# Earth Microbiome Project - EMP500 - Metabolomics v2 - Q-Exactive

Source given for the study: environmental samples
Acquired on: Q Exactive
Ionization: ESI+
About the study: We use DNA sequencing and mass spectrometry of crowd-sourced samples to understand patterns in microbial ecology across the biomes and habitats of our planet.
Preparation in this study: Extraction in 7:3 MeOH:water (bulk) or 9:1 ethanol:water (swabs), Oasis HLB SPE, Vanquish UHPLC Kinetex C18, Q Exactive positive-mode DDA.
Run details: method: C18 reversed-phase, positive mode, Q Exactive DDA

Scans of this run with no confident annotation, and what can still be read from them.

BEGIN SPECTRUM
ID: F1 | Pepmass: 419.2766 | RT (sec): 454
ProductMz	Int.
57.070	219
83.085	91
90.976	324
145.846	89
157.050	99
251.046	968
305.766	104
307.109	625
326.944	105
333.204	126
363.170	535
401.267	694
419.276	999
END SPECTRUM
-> C23H40NaO5+; most likely C23H40O5 as [M+Na]+. No structure assigned.

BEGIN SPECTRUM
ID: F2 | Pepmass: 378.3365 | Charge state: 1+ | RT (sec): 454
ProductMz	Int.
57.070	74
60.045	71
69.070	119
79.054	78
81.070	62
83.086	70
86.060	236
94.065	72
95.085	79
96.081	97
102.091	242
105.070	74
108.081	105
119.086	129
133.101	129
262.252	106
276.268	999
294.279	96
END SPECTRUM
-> Probably Cer 24:2;O2, C24H45NO3, as [M+H-H2O]+. Estimated probability 0.87.
Assigned peaks: 57.070 C4H9+; 60.045 C2H6NO+; 69.070 C5H9+; 79.054 C6H7+; 81.070 C6H9+; 83.086 C6H11+; 86.060 C4H8NO+; 94.065 C6H8N+; 95.085 C7H11+; 96.081 C6H10N+; 102.091 C5H12NO+; 105.070 C8H9+; 108.081 C7H10N+; 119.086 C9H11+; 133.101 C10H13+; 262.252 C18H32N+; 276.268 C19H34N+; 294.279 C19H36NO+ (loss of C5H8O)

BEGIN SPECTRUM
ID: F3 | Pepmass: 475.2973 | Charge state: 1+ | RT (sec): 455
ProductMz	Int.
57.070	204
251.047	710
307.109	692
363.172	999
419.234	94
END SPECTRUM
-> [M+H]+ of C28H43O4P; best candidate, uncertain: bis(2,4-ditert-butylphenyl) hydrogen phosphate, CC(C)(C)c1ccc(OP(=O)(O)Oc2ccc(C(C)(C)C)cc2C(C)(C)C)c(C(C)(C)C)c1. Estimated probability 0.59.
Candidates for C28H43O4P [M+H]+, with the chance of each: bis(2,4-ditert-butylphenyl) hydrogen phosphate, CC(C)(C)c1ccc(OP(=O)(O)Oc2ccc(C(C)(C)C)cc2C(C)(C)C)c(C(C)(C)C)c1 (0.59); other (0.41)
Assigned peaks: 57.070 C4H9+; 251.047 C12H12O4P+; 307.109 C16H20O4P+; 363.172 C20H28O4P+; 419.234 C24H36O4P+ (loss of C4H8)

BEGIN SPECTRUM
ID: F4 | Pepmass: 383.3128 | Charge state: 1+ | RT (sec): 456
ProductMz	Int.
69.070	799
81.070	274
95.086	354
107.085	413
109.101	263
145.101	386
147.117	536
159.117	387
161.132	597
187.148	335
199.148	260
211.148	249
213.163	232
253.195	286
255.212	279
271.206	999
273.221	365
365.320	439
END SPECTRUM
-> Small ions: 161.132 C12H17+, 159.117 C12H15+, 147.117 C11H15+, 145.101 C11H13+, 109.101 C8H13+, 107.085 C8H11+, 95.086 C7H11+, 81.070 C6H9+, 69.070 C5H9+. No confident formula. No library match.

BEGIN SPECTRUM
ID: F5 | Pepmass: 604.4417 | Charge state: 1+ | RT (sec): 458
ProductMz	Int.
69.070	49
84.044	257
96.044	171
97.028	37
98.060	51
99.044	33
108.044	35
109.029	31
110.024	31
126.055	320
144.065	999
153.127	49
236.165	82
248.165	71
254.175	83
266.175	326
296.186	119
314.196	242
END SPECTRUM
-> Ion formula probably C32H62NO9+. Estimated probability 0.71.
Assigned peaks: 69.070 C5H9+; 84.044 C4H6NO+; 96.044 C5H6NO+; 98.060 C5H8NO+; 126.055 C6H8NO2+; 144.065 C6H10NO3+; 153.127 C10H17O+; 236.165 C14H22NO2+; 248.165 C15H22NO2+; 254.175 C14H24NO3+; 266.175 C15H24NO3+; 296.186 C16H26NO4+; 314.196 C16H28NO5+

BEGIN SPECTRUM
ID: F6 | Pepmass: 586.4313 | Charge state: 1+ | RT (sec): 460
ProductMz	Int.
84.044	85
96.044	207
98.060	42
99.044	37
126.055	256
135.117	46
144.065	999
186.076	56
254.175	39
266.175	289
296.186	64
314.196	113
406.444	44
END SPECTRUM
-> Ion formula probably C32H60NO8+. Estimated probability 0.80.
Assigned peaks: 84.044 C4H6NO+; 96.044 C5H6NO+; 98.060 C5H8NO+; 126.055 C6H8NO2+; 135.117 C10H15+; 144.065 C6H10NO3+; 186.076 C8H12NO4+; 266.175 C15H24NO3+; 296.186 C16H26NO4+; 314.196 C16H28NO5+

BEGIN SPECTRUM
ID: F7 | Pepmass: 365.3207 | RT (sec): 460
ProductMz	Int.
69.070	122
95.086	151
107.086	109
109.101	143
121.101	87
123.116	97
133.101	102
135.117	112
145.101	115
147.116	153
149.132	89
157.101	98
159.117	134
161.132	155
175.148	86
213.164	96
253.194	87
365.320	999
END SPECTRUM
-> Ion formula probably C27H41+. Estimated probability 0.88.
Assigned peaks: 69.070 C5H9+; 95.086 C7H11+; 107.086 C8H11+; 109.101 C8H13+; 121.101 C9H13+; 123.116 C9H15+; 133.101 C10H13+; 135.117 C10H15+; 145.101 C11H13+; 147.116 C11H15+; 149.132 C11H17+; 157.101 C12H13+; 159.117 C12H15+; 161.132 C12H17+; 175.148 C13H19+; 213.164 C16H21+; 365.320 precursor

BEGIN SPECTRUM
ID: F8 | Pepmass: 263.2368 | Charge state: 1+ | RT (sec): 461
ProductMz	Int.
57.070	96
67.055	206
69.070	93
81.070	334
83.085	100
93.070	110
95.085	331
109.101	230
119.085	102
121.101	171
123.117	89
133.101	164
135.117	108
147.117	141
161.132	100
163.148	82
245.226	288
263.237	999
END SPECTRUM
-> The ion is C18H31O+. Class: Fatty Acyls. Estimated probability 1.00.
Assigned peaks: 57.070 C4H9+; 67.055 C5H7+; 69.070 C5H9+; 81.070 C6H9+; 83.085 C6H11+; 93.070 C7H9+; 95.085 C7H11+; 109.101 C8H13+; 119.085 C9H11+; 121.101 C9H13+; 123.117 C9H15+; 133.101 C10H13+; 135.117 C10H15+; 147.117 C11H15+; 161.132 C12H17+; 163.148 C12H19+; 245.226 C18H29+ (loss of H2O); 263.237 precursor

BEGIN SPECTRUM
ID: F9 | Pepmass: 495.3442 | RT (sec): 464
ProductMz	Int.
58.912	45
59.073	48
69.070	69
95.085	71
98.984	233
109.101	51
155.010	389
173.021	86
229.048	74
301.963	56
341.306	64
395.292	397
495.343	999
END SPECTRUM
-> C30H48NaO4+; most likely C30H48O4 as [M+Na]+. No structure assigned. This scan alone may not settle the call. Estimated probability 0.83.
Candidates for C30H48O4 [M+Na]+, with the chance of each: 27-Hydroxyisomangiferolic acid, CC(CCC=C(CO)C(=O)O)C1CCC2(C)C3CCC4C(C)(C)C(O)CCC45CC35CCC12C (0.10); CC(=CCCC(C)=CCCC1C(C)(O)CCC2C(C)(C)C(=O)CCC12C)CCC=C(C)C(=O)O (0.06); 3,22-Dihydroxycycloart-24-en-26-oic acid, CC(=CCC(O)C(C)C1CCC2(C)C3CCC4C(C)(C)C(O)CCC45CC35CCC12C)C(=O)O (0.03); other (0.81)
Assigned peaks: 69.070 C5H9+; 95.085 C7H11+; 109.101 C8H13+; 173.021 C8H6NaO3+; 229.048 C11H10NaO4+; 395.292 C25H40NaO2+; 495.343 precursor

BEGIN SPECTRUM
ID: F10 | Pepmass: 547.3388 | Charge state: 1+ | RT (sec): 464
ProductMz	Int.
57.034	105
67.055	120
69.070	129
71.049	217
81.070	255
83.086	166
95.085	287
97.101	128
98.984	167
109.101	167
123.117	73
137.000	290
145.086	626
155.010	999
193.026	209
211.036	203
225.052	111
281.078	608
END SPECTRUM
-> Ion formula probably C28H52O8P+. Class: Glycerophospholipids. Estimated probability 0.87.
Assigned peaks: 57.034 C3H5O+; 67.055 C5H7+; 69.070 C5H9+; 71.049 C4H7O+; 81.070 C6H9+; 83.086 C6H11+; 95.085 C7H11+; 97.101 C7H13+; 98.984 H4O4P+; 109.101 C8H13+; 123.117 C9H15+; 137.000 C3H6O4P+; 145.086 C7H13O3+; 155.010 C3H8O5P+; 193.026 C6H10O5P+; 211.036 C6H12O6P+; 225.052 C7H14O6P+; 281.078 C10H18O7P+

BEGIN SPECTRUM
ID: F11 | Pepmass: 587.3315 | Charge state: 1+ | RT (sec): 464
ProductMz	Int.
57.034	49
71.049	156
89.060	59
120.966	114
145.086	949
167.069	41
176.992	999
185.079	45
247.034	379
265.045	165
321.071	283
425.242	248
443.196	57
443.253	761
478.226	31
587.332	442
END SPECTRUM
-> Ion formula probably C28H53NaO9P+.
Assigned peaks: 57.034 C3H5O+; 71.049 C4H7O+; 89.060 C4H9O2+; 145.086 C7H13O3+; 167.069 C7H12NaO3+; 176.992 C3H7NaO5P+; 185.079 C7H14NaO4+; 247.034 C7H13NaO6P+; 265.045 C7H15NaO7P+; 425.242 C21H39NaO5P+; 443.253 C21H41NaO6P+; 587.332 precursor

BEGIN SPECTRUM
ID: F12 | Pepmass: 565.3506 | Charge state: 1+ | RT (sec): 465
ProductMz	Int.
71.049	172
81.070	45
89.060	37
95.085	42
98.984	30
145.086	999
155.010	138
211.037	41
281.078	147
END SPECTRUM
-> Ion formula probably C28H54O9P+.
Assigned peaks: 71.049 C4H7O+; 81.070 C6H9+; 95.085 C7H11+; 145.086 C7H13O3+; 155.010 C3H8O5P+; 211.037 C6H12O6P+; 281.078 C10H18O7P+

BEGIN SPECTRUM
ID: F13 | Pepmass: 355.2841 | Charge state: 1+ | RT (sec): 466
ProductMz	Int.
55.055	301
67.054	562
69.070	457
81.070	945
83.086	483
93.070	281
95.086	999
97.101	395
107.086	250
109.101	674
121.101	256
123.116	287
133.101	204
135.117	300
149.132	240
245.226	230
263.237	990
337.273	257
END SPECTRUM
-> C21H39O4+; most likely C21H38O4 as [M+H]+. No structure assigned. Estimated probability 0.95.
Assigned peaks: 55.055 C4H7+; 67.054 C5H7+; 69.070 C5H9+; 81.070 C6H9+; 83.086 C6H11+; 93.070 C7H9+; 95.086 C7H11+; 97.101 C7H13+; 107.086 C8H11+; 109.101 C8H13+; 121.101 C9H13+; 123.116 C9H15+; 133.101 C10H13+; 135.117 C10H15+; 149.132 C11H17+; 245.226 C18H29+; 263.237 C18H31O+ (loss of C3H8O3); 337.273 C21H37O3+ (loss of H2O)

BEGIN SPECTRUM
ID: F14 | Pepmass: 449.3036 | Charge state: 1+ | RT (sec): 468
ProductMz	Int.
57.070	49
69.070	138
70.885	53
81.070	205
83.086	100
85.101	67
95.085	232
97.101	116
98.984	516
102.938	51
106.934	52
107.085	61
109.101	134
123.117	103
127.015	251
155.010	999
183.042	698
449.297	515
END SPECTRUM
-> Small ions: 123.117 C9H15+, 109.101 C8H13+, 107.085 C8H11+, 97.101 C7H13+, 95.085 C7H11+, 85.101 C6H13+, 83.086 C6H11+, 81.070 C6H9+, 69.070 C5H9+. Candidate ion formulas, none certain: C23H46O6P+ (88% of fragment height). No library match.

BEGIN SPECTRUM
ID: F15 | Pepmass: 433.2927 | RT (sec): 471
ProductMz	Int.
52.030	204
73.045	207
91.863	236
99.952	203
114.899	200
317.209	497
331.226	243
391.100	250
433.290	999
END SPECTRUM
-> The ion is C24H42NaO5+. This scan alone may not settle the call.

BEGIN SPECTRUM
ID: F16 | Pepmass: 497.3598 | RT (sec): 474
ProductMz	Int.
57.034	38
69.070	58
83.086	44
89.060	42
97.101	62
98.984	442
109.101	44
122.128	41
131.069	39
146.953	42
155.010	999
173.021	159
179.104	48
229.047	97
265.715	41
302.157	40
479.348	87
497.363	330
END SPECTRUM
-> Ion formula probably C25H54O7P+. Estimated probability 0.67.
Candidates for C25H53O7P [M+H]+, with the chance of each: CCCCCCCCCCCCCCCCCCCCC(O)COCC(O)COP(=O)(O)O (in silico) (0.11); CCCCCCCCCCCCCCCCCCCCC(O)COP(=O)(O)OCC(O)CO (in silico) (0.03); other (0.86)
Assigned peaks: 69.070 C5H9+; 83.086 C6H11+; 97.101 C7H13+; 98.984 H4O4P+; 109.101 C8H13+; 155.010 C3H8O5P+; 173.021 C3H10O6P+; 229.047 C6H14O7P+; 479.348 C25H52O6P+ (loss of H2O); 497.363 precursor

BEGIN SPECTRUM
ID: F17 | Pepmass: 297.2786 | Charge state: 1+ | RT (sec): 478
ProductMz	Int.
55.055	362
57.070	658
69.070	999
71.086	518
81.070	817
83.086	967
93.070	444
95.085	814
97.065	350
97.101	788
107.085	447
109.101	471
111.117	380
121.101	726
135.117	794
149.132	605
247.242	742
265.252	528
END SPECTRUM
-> A weak lead: FA 18:1 methyl ester, C19H36O2, [M+H]+. Estimated probability 0.65.
Assigned peaks: 55.055 C4H7+; 57.070 C4H9+; 69.070 C5H9+; 71.086 C5H11+; 81.070 C6H9+; 83.086 C6H11+; 93.070 C7H9+; 95.085 C7H11+; 97.065 C6H9O+; 97.101 C7H13+; 107.085 C8H11+; 109.101 C8H13+; 111.117 C8H15+; 121.101 C9H13+; 135.117 C10H15+; 149.132 C11H17+; 247.242 C18H31+ (loss of CH6O2); 265.252 C18H33O+ (loss of CH4O)

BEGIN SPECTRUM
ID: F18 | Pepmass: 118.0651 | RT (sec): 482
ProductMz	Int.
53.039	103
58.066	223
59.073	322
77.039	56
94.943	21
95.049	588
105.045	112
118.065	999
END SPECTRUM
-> The ion is C8H8N+.

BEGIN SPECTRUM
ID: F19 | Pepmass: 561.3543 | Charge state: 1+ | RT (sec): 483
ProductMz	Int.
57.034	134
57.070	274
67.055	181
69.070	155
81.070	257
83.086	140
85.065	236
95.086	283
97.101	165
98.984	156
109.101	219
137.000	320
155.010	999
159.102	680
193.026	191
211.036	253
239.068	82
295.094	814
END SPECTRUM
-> Ion formula probably C29H54O8P+. This ion alone may not settle the call. Estimated probability 0.74.
Assigned peaks: 57.034 C3H5O+; 57.070 C4H9+; 67.055 C5H7+; 69.070 C5H9+; 81.070 C6H9+; 83.086 C6H11+; 85.065 C5H9O+; 95.086 C7H11+; 97.101 C7H13+; 98.984 H4O4P+; 109.101 C8H13+; 137.000 C3H6O4P+; 155.010 C3H8O5P+; 159.102 C8H15O3+; 193.026 C6H10O5P+; 211.036 C6H12O6P+; 239.068 C8H16O6P+; 295.094 C11H20O7P+

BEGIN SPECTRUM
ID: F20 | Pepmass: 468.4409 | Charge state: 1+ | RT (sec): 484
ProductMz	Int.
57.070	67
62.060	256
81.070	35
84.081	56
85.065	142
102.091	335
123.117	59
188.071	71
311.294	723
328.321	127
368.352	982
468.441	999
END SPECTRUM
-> [M+H]+ of C29H57NO3; probably CCCCCCCCCCCCCCCCCC(=O)OCCN1C(C)(C)CC(O)CC1(C)C or a near isomer. Estimated probability 0.72.
Candidates for C29H57NO3 [M+H]+, with the chance of each: CCCCCCCCCCCCCCCCCC(=O)OCCN1C(C)(C)CC(O)CC1(C)C (0.72); other (0.28)
Assigned peaks: 57.070 C4H9+; 62.060 C2H8NO+; 84.081 C5H10N+; 85.065 C5H9O+; 102.091 C5H12NO+; 123.117 C9H15+; 311.294 C20H39O2+; 328.321 C20H42NO2+; 368.352 C23H46NO2+; 468.441 precursor

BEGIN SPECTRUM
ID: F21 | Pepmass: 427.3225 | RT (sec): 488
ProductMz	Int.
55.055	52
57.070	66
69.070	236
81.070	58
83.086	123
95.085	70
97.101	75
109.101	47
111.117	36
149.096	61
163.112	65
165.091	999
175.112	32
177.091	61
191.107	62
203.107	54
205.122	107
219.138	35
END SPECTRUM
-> Small ions: 165.091 C10H13O2+, 163.112 C11H15O+, 149.096 C10H13O+, 97.101 C7H13+, 95.085 C7H11+, 83.086 C6H11+, 81.070 C6H9+, 69.070 C5H9+, 57.070 C4H9+, 55.055 C4H7+. No confident formula. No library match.

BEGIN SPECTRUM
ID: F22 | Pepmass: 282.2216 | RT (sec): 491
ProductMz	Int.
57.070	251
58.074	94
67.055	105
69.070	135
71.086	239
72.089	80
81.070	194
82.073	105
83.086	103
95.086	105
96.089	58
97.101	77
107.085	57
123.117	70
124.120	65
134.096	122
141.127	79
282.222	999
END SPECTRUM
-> Ion formula probably C20H28N+. Estimated probability 0.65.
Assigned peaks: 57.070 C4H9+; 67.055 C5H7+; 69.070 C5H9+; 71.086 C5H11+; 81.070 C6H9+; 83.086 C6H11+; 95.086 C7H11+; 97.101 C7H13+; 107.085 C8H11+; 123.117 C9H15+; 134.096 C9H12N+; 282.222 precursor

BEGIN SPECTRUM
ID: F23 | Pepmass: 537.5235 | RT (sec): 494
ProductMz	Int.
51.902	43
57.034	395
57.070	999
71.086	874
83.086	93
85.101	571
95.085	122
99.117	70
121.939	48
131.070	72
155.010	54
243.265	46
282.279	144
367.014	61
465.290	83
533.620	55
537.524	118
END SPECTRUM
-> Ion formula probably C35H69O3+. Estimated probability 0.60.
Assigned peaks: 57.034 C3H5O+; 57.070 C4H9+; 71.086 C5H11+; 83.086 C6H11+; 85.101 C6H13+; 95.085 C7H11+; 99.117 C7H15+; 131.070 C6H11O3+; 537.524 precursor

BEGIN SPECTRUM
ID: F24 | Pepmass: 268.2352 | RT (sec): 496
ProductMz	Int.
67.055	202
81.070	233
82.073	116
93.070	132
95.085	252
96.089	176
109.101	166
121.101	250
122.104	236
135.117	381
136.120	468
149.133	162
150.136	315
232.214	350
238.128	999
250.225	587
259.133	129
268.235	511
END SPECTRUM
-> The ion is C17H31O2+. The selected precursor is its M+1 isotope peak.

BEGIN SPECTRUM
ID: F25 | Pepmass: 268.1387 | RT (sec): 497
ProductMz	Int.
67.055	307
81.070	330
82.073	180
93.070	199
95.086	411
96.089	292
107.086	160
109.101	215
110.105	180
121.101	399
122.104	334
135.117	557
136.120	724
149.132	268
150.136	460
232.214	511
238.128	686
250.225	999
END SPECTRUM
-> Losses from the precursor: CH2O to 238.128. Small ions: 81.070 C6H9+, 67.055 C5H7+. No confident formula. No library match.
